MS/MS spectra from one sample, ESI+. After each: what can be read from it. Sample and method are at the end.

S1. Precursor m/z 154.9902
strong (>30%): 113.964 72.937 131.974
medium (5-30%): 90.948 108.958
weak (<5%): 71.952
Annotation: Reads as inorganic or metal-containing ion. Retention time: 4.9 min.

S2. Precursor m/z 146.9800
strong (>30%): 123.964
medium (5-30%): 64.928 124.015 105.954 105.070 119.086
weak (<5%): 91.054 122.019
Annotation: Reads as inorganic or metal-containing ion. A better scan would help confirm this. Retention time: 5.1 min.

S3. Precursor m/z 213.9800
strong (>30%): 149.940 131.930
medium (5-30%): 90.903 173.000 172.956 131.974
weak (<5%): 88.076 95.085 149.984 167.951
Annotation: Reads as inorganic or metal-containing ion. Retention time: 5.3 min.

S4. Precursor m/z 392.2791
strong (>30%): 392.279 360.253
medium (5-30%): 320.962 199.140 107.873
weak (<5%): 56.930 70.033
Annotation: Tentative composition C23H38NO4+. Likely class: Prenol lipids. Retention time: 5.0 min.
Chance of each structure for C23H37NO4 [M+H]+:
CCN1CC2(C)CCC(OC)C34C5CC6C(OC)CC(O)(C(CC23)C14)C5C6O: 0.42
none of these: 0.58
Peaks:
360.253 C22H34NO3+ loss of CH4O
392.279 C23H38NO4+ precursor

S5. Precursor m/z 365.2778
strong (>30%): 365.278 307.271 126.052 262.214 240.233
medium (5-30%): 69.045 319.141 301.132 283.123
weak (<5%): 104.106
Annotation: Ion formula C19H38N2NaO3+; adduct and structure open. Retention time: 4.9 min.
Peaks:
69.045 C3H5N2+
126.052 C4H9NNaO2+
240.233 C15H30NO+
262.214 C15H29NNaO+
365.278 C19H38N2NaO3+ precursor

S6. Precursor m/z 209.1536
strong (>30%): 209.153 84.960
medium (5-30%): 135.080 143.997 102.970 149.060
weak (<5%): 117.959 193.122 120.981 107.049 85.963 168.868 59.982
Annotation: Tentative composition C13H21O2+. A better scan would help confirm this. Retention time: 5.1 min.

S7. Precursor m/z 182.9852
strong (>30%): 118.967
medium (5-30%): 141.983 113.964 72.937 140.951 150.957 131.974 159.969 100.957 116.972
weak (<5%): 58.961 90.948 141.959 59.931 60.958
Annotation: Reads as inorganic or metal-containing ion. Retention time: 5.3 min.

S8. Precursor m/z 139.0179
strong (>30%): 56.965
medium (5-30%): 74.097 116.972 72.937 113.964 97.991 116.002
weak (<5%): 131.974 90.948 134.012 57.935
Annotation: Reads as inorganic or metal-containing ion. Retention time: 5.3 min.

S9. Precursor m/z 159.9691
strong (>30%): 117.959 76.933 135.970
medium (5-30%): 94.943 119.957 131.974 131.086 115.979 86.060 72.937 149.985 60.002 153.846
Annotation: Reads as inorganic or metal-containing ion. Retention time: 4.9 min.

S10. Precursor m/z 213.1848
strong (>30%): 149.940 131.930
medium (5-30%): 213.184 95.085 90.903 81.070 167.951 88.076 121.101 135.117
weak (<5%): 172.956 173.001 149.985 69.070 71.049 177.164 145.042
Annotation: Likely formula C13H24O2 ([M+H]+, ion C13H25O2+). Some main peaks are unassigned, so the spectrum may be mixed. Retention time: 5.4 min.

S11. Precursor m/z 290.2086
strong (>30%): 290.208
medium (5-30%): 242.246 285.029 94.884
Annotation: Ion formula C16H29NNaO2+; adduct and structure open. This ion alone may not settle the call. Retention time: 5.3 min.

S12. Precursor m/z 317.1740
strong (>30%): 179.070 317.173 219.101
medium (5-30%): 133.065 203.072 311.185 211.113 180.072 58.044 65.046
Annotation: Likely formula C19H24O4 ([M+H]+, ion C19H25O4+). Retention time: 5.3 min.
Peaks:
133.065 C9H9O+
179.070 C10H11O3+
219.101 C13H15O3+ loss of C6H10O
317.173 C19H25O4+ precursor

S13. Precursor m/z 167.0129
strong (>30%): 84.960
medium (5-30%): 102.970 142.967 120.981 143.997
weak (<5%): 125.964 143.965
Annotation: Reads as inorganic or metal-containing ion. Retention time: 5.3 min.

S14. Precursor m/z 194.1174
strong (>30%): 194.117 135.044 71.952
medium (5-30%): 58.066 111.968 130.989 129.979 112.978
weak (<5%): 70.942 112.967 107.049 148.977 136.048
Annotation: Likely formula C11H16NO2 ([M]+, ion C11H16NO2+). Retention time: 5.2 min.
Chance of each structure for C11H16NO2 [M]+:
(4-carboxyphenyl)methyl-trimethylazanium, C[N+](C)(C)Cc1ccc(C(=O)O)cc1: 0.48
(3-carboxyphenyl)methyl-trimethylazanium, C[N+](C)(C)Cc1cccc(C(=O)O)c1: 0.03
none of these: 0.49
Peaks:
58.066 C3H8N+
107.049 C7H7O+ loss of C4H9NO
135.044 C8H7O2+ loss of C3H9N
194.117 C11H16NO2+ precursor

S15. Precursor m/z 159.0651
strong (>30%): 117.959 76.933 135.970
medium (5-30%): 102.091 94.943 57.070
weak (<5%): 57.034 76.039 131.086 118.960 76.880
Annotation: Reads as inorganic or metal-containing ion. Retention time: 5.0 min.

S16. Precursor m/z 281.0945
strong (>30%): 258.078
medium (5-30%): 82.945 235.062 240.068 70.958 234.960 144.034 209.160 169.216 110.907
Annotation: Likely iron adduct ion: FeC12H21N2O2+. A better scan would help confirm this. Retention time: 4.9 min.

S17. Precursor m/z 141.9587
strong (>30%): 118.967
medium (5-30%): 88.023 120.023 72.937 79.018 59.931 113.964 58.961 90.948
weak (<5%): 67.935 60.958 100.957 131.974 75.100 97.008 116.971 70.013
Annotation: Reads as inorganic or metal-containing ion. Retention time: 5.4 min.

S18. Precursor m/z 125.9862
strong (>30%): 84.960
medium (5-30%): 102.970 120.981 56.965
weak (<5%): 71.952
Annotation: Likely calcium adduct ion: CaC3H4NO2+. Retention time: 5.2 min.

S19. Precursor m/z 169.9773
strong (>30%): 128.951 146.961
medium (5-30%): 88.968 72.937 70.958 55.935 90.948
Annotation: Reads as inorganic or metal-containing ion. Retention time: 5.1 min.

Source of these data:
Organism or sample type: Homo sapiens
Instrument: Q Exactive
Study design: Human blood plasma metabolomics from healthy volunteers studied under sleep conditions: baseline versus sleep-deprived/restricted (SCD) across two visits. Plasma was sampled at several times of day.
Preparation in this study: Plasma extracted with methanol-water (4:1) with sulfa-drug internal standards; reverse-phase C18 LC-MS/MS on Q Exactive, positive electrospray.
Extract: methanol-water (4:1)
Sampling clock time: 11:15
Time: Visit1
Material: blood plasma
Clinical group: sleep deprivation
Method: C18 positive mode Q Exactive
Study: ONR Primary - Human-Plasma
Keywords: GNPS, metabolomics, sleep, humans
